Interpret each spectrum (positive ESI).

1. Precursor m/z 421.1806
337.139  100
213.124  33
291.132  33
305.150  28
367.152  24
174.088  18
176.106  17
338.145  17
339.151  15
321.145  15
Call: Ranked ion formulas (unconfirmed): C17H29N2O10+ (97% of fragment height). Retention 6.8 min.

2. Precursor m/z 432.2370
135.081  100 C9H11O+
119.086  86 C9H11+
120.092  23
137.075  19
107.089  17
221.163  12
389.189  11
429.282  10
201.020  10
133.068  10
Call: Best ion formula, uncertain: C24H34NO6+. A better scan would help confirm this. (p = 0.82). Retention 10.7 min.

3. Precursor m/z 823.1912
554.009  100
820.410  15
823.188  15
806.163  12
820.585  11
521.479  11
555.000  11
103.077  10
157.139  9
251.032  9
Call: Neutral losses: NH3 to 806.163. Retention 19.7 min.

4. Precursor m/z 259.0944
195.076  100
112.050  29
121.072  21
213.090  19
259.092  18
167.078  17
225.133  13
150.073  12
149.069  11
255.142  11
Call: Neutral losses: CH2O2 to 213.090. Retention 3.8 min.

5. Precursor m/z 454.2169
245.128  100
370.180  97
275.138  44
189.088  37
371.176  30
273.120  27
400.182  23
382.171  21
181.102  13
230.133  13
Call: Neutral losses: 3 H2O to 400.182. Ranked ion formulas (unconfirmed): C25H32N3O3S+ (93% of fragment height). Retention 5.2 min.

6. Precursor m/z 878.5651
575.508  100 C37H67O4+
576.510  46
577.518  23 C37H69O4+
304.083  17 C15H14NO6+
220.034  11
137.135  10
794.537  9
286.067  8
795.517  8
188.094  8 C8H14NO4+
Call: Best ion formula, uncertain: C45H85NO13P+. A better scan would help confirm this. (p = 0.60). Retention 19.3 min.

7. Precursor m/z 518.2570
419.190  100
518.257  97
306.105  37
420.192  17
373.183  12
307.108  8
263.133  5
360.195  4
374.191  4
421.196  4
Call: C23H37N5NaO7+; most likely C23H37N5O7 as [M+Na]+. No structure assigned. (p = 0.83). Retention 9.3 min.

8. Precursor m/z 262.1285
216.123  100 C10H18NO4+ (loss of CH2O2)
244.117  31 C11H18NO5+ (loss of H2O)
198.110  27 C10H16NO3+ (loss of CH2O2 + H2O)
112.039  21 C5H6NO2+
102.090  12 C5H12NO+
150.092  12 C9H12NO+
129.100  11
217.134  9
162.069  9
127.039  8 C6H7O3+
Call: C11H20NO6+; most likely C11H19NO6 as [M+H]+. No structure assigned. Class: Carboxylic acids and derivatives. (p = 0.84). Retention 2.3 min.

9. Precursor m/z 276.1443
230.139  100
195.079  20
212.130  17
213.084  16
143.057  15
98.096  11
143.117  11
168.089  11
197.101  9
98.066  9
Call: Neutral losses: CH2O2 to 230.139, CH2O2 + H2O to 212.130. Ranked ion formulas (unconfirmed): C12H22NO6+ (55% of fragment height). If right, neutral C12H21NO6, [M+H]+. Under C12H22NO6+: main product ions: 230.139 C11H20NO4+, 212.130 C11H18NO3+, 197.101 C7H17O6+, 98.096 C6H12N+. Retention 4.3 min.

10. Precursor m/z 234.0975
118.086  100 C5H12NO2+
216.088  32 C9H14NO5+ (loss of H2O)
170.082  24 C8H12NO3+ (loss of CH2O2 + H2O)
143.059  23
232.118  22
127.037  21
112.036  21
216.123  18
188.096  18
122.058  15
Call: Best ion formula, uncertain: C9H16NO6+. (p = 0.63). Retention 1.5 min.

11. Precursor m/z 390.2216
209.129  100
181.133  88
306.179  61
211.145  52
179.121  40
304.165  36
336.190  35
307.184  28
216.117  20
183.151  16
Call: Neutral losses: 3 H2O to 336.190. Ranked ion formulas (unconfirmed): C21H29FN3O3+ (93% of fragment height). Retention 6.9 min.

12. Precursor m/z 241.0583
143.081  100 C6H11N2O2+ (loss of H3PO4)
166.098  25
98.062  12
212.105  11
136.069  10
196.108  9
115.088  9 C5H11N2O+
176.911  8
98.982  8
166.132  7
Call: Best ion formula, uncertain: C6H14N2O6P+. (p = 0.69). Retention 5.0 min.

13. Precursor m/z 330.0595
136.061  100
225.039  25 C4H10N4O5P+
137.064  21
330.060  15 C10H13N5O6P+ precursor
227.024  11
186.079  9
107.084  9
223.061  9
213.035  9
156.086  9 C5H10N5O+
Call: Best ion formula, uncertain: C10H13N5O6P+. (p = 0.69). Retention 10.9 min.

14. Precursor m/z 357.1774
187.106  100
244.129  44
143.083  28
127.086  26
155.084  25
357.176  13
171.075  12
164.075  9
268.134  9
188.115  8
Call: Ranked ion formulas (unconfirmed): C13H30N2O7P+ (100% of fragment height). Retention 4.1 min.

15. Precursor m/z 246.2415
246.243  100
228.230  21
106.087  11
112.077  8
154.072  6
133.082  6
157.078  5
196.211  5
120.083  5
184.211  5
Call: Best ion formula, uncertain: C14H32NO2+. Retention 18.4 min.

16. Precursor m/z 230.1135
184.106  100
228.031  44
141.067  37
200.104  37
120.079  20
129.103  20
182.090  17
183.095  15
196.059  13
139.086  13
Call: Neutral losses: CH2O to 200.104. Retention 3.3 min.

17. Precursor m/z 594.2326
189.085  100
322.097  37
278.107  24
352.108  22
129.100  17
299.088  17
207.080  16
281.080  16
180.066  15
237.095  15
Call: Unknown. Retention 4.2 min.

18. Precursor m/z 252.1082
136.062  100 C5H6N5+
195.112  94
167.117  26
98.059  7 C5H8NO+
125.069  7
196.121  6 C8H14N5O+ (loss of C2O2)
194.129  6
237.136  5
137.045  5 C5H5N4O+
168.118  3
Call: Tentatively Deoxyadenosine, Nc1ncnc2c1ncn2C1CC(O)C(CO)O1 or a related isomer (C10H13N5O3, [M+H]+). (p = 0.66). Retention 7.4 min.
Candidates for C10H13N5O3 [M+H]+, with the chance of each: Deoxyadenosine, Nc1ncnc2c1ncn2C1CC(O)C(CO)O1, p=40%; 5'-deoxyadenosine, CC1OC(n2cnc3c(N)ncnc32)C(O)C1O, p=6%; cordycepin, Nc1ncnc2c1ncn2C1OC(CO)CC1O, p=5%; not listed, p=49%

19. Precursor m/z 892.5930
589.520  100 C38H69O4+
590.522  46
188.092  10 C8H14NO4+
591.525  9
286.066  9
326.069  8
251.235  8 C17H31O+
220.037  8
563.512  8 C33H72O4P+
838.545  6 C42H81NO13P+ (loss of C4H6)
Call: Best ion formula, uncertain: C46H87NO13P+. Class: Glycerophospholipids. (p = 0.75). Retention 14.3 min.

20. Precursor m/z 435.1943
435.195  100 C16H32N2NaO10+ precursor
315.153  94
195.110  91 C8H16N2NaO2+
153.100  35 C6H14N2NaO+
143.032  34
273.142  32 C10H22N2NaO5+
279.134  31 C14H19N2O4+
399.173  24
164.919  15
316.155  14
Call: Best ion formula, uncertain: C16H32N2NaO10+. This ion alone may not settle the call. (p = 0.73). Retention 1.1 min.

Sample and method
Organism listed for the study: Colostethus panamansis
MS platform: maXis
This injection: medium: R2A broth; extract: ethyl acetate; setting: dorsal skin
Dataset: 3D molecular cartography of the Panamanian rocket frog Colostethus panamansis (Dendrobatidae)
